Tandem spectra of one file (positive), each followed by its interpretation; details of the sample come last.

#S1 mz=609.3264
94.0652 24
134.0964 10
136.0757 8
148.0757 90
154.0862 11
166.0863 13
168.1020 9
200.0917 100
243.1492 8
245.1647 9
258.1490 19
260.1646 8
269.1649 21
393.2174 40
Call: Likely formula C33H44N4O7 ([M+H]+, ion C33H45N4O7+). A better scan would help confirm this. Eluted at 273 s.
Annotated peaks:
393.2174 = C24H29N2O3+
269.1649 = C17H21N2O+
260.1646 = C16H22NO2+
258.1490 = C16H20NO2+
245.1647 = C15H21N2O+
243.1492 = C15H19N2O+
200.0917 = C9H14NO4+
168.1020 = C9H14NO2+
166.0863 = C9H12NO2+
154.0862 = C8H12NO2+
148.0757 = C9H10NO+
136.0757 = C8H10NO+
134.0964 = C9H12N+
94.0652 = C6H8N+

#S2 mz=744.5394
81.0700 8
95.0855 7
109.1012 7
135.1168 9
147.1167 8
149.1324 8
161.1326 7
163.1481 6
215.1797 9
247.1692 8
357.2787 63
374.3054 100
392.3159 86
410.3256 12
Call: Small ions: 163.1481 C12H19+, 161.1326 C12H17+, 149.1324 C11H17+, 147.1167 C11H15+, 135.1168 C10H15+, 109.1012 C8H13+, 95.0855 C7H11+, 81.0700 C6H9+. Ranked ion formulas (unconfirmed): C44H74NO8+, score 0.22. Eluted at 274 s.

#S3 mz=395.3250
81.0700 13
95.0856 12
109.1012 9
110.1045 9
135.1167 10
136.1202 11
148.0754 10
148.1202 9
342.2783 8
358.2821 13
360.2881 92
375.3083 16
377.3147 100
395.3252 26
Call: Tentative composition C23H43N2O3+. Eluted at 274 s.

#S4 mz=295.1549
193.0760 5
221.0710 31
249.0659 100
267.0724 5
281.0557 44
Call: Tentative composition C16H23O5+. A better scan would help confirm this. Much of the strong signal is not assigned to this ion. Eluted at 275 s.

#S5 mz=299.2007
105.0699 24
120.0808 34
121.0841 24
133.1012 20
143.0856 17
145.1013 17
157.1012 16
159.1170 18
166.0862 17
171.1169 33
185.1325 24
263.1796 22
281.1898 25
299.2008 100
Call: Mass differences fit H2O to 281.1898, 2 H2O to 263.1796. Small ions: 171.1169 C13H15+, 159.1170 C12H15+, 157.1012 C12H13+, 145.1013 C11H13+, 143.0856 C11H11+, 133.1012 C10H13+, 120.0808 C8H10N+, 105.0699 C8H9+. Eluted at 277 s.

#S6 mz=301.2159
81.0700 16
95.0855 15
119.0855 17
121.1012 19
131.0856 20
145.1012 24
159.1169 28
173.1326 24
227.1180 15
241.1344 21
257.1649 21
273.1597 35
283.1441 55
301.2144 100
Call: Composition C20H29O2+; not identified further. Eluted at 277 s.
Annotated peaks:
301.2144 = C20H29O2+ (precursor)
173.1326 = C13H17+
159.1169 = C12H15+
145.1012 = C11H13+
131.0856 = C10H11+
121.1012 = C9H13+
119.0855 = C9H11+
95.0855 = C7H11+
81.0700 = C6H9+

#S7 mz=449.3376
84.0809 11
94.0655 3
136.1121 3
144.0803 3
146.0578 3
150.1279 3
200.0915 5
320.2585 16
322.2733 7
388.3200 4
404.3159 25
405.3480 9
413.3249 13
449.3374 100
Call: Tentative composition C26H45N2O4+. Eluted at 277 s.
Annotated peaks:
449.3374 = C26H45N2O4+ (precursor)
405.3480 = C25H45N2O2+ loss of CO2
404.3159 = C25H42NO3+ loss of CH3NO
388.3200 = C25H42NO2+ loss of CH3NO2
322.2733 = C20H36NO2+
320.2585 = C20H34NO2+
200.0915 = C9H14NO4+
150.1279 = C10H16N+
144.0803 = C10H10N+
136.1121 = C9H14N+
94.0655 = C6H8N+
84.0809 = C5H10N+

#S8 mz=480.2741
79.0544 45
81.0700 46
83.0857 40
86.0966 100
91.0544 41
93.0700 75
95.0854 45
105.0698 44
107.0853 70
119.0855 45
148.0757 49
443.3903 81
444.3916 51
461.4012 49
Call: Small ions: 119.0855 C9H11+, 107.0853 C8H11+, 105.0698 C8H9+, 95.0854 C7H11+, 93.0700 C7H9+, 91.0544 C7H7+, 86.0966 C5H12N+, 83.0857 C6H11+, 81.0700 C6H9+, 79.0544 C6H7+. Eluted at 279 s.

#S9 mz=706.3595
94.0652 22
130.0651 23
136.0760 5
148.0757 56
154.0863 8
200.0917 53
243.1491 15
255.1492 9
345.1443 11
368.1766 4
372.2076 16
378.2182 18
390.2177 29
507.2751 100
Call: Small ions: 154.0863 C8H12NO2+, 130.0651 C9H8N+, 94.0652 C6H8N+. Eluted at 280 s.

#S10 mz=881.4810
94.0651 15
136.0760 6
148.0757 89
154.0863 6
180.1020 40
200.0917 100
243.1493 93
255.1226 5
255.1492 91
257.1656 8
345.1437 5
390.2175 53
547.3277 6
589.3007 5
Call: Small ions: 154.0863 C8H12NO2+, 136.0760 C8H10NO+, 94.0651 C6H8N+. Eluted at 280 s.

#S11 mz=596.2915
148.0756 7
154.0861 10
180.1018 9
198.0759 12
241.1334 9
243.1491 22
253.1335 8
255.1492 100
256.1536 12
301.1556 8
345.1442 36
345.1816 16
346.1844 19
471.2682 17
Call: Tentative composition C26H46NO14+. Another ion of the same compound would help confirm this. Eluted at 281 s.

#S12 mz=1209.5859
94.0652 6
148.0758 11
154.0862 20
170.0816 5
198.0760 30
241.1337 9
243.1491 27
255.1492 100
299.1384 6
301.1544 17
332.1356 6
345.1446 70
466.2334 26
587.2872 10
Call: Likely formula C33H40N4O7 ([2M+H]+, ion C66H81N8O14+). Another ion of the same compound would help confirm this. Eluted at 282 s.
Annotated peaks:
466.2334 = C26H32N3O5+
345.1446 = C18H21N2O5+
332.1356 = C15H18N5O4+
301.1544 = C17H21N2O3+
299.1384 = C17H19N2O3+
255.1492 = C16H19N2O+
243.1491 = C15H19N2O+
241.1337 = C15H17N2O+
198.0760 = C9H12NO4+
170.0816 = C8H12NO3+
154.0862 = C8H12NO2+
148.0758 = C9H10NO+
94.0652 = C6H8N+

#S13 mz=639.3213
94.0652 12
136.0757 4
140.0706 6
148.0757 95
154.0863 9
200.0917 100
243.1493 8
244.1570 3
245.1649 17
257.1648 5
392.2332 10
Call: Small ions: 154.0863 C8H12NO2+, 140.0706 C7H10NO2+, 94.0652 C6H8N+. Ranked ion formulas (unconfirmed): C34H47N4O6S+, score 0.18. Eluted at 283 s.

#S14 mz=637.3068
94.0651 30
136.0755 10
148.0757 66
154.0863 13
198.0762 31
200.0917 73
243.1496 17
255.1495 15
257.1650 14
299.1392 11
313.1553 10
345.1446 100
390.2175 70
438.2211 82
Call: Small ions: 154.0863 C8H12NO2+, 136.0755 C8H10NO+, 94.0651 C6H8N+. Eluted at 283 s.

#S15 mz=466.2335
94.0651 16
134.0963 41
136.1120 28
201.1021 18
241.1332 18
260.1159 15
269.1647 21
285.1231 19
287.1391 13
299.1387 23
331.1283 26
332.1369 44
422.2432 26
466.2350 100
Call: Mass differences fit CO2 to 422.2432. Ranked ion formulas (unconfirmed): C26H32N3O5+, score 0.87. Top candidate: [M+H]+ of C26H31N3O5. If C26H32N3O5+: peaks explained: 422.2432 C25H32N3O3+, 331.1283 C17H19N2O5+, 299.1387 C17H19N2O3+, 287.1391 C16H19N2O3+, 285.1231 C16H17N2O3+, 269.1647 C17H21N2O+, 241.1332 C15H17N2O+, 201.1021 C12H13N2O+, 136.1120 C9H14N+, 134.0963 C9H12N+, 94.0651 C6H8N+. Eluted at 284 s.

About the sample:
Source given for the study: environmental samples
Mass spectrometer: Q Exactive
Study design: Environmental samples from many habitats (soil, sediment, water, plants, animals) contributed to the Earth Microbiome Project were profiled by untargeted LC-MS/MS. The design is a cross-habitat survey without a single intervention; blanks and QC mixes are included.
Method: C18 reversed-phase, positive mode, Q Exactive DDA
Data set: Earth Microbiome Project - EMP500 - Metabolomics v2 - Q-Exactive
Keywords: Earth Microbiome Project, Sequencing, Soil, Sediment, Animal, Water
